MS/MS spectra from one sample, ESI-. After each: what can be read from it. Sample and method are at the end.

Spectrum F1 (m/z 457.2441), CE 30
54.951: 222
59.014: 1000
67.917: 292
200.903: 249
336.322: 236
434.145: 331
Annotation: Best ion formula, uncertain: C23H37O9-. This scan alone may not settle the call. Some main peaks are unassigned, so the spectrum may be mixed. The spectrum may be mixed. RT = 13.8 min

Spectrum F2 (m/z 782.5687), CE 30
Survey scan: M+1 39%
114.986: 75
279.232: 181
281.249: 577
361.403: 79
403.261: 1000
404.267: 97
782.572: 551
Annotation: Likely formula C44H82NO8P ([M-H]-, ion C44H81NO8P-). Class: Glycerophospholipids. RT = 13.8 min.
Assigned peaks: 279.232 C18H31O2- | 281.249 C18H33O2- | 403.261 C21H40O5P- | 782.572 precursor

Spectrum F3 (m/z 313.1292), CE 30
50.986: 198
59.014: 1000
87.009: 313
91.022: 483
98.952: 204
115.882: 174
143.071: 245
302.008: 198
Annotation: Best ion formula, uncertain: C15H21O7-. This scan alone may not settle the call. The spectrum may be mixed. RT = 13.8 min.
Assigned peaks: 59.014 C2H3O2- | 87.009 C3H3O3- | 143.071 C7H11O3- loss of C8H10O4

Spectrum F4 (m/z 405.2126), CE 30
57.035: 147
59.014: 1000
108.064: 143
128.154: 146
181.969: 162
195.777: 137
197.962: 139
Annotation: Best ion formula, uncertain: C19H33O9-. The spectrum may be mixed. RT = 13.8 min.
Assigned peaks: 57.035 C3H5O- | 59.014 C2H3O2-

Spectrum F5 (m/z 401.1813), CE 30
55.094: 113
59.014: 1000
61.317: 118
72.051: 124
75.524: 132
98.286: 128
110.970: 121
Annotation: Best ion formula, uncertain: C19H29O9-. The spectrum may be mixed. RT = 13.8 min.
Assigned peaks: 59.014 C2H3O2-

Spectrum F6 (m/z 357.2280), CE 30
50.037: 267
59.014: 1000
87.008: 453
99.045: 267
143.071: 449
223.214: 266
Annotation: Best ion formula, uncertain: C19H33O6-. The spectrum may be mixed. RT = 13.8 min.
Assigned peaks: 59.014 C2H3O2- | 87.008 C3H3O3- | 99.045 C5H7O2- | 143.071 C7H11O3-

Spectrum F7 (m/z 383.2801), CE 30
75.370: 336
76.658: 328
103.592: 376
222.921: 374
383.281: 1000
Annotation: Best ion formula, uncertain: C22H39O5-. This scan alone may not settle the call. Some main peaks are unassigned, so the spectrum may be mixed. The spectrum may be mixed. RT = 13.8 min

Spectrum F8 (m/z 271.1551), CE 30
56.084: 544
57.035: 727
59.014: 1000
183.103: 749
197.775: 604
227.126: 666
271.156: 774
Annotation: Best ion formula, uncertain: C14H23O5-. This scan alone may not settle the call. The spectrum may be mixed. RT = 13.8 min.
Assigned peaks: 57.035 C3H5O- | 59.014 C2H3O2- | 183.103 C10H15O3- loss of C4H8O2 | 271.156 precursor

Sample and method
Organism or sample type: Caenorhabditis elegans
Acquired on: Thermo Orbitrap ID-X Tribrid
Study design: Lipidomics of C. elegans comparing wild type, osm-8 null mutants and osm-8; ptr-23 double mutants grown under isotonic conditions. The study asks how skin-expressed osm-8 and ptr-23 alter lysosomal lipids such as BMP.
Sample metadata: material: whole worms (day 1 adults); time: day 1 adult; method: negative mode lipidomics, C18; genotype: osm-8(dr170) ptr-23(dr180) double mutant; medium: NGM plates with OP50, 51 mM NaCl
Title: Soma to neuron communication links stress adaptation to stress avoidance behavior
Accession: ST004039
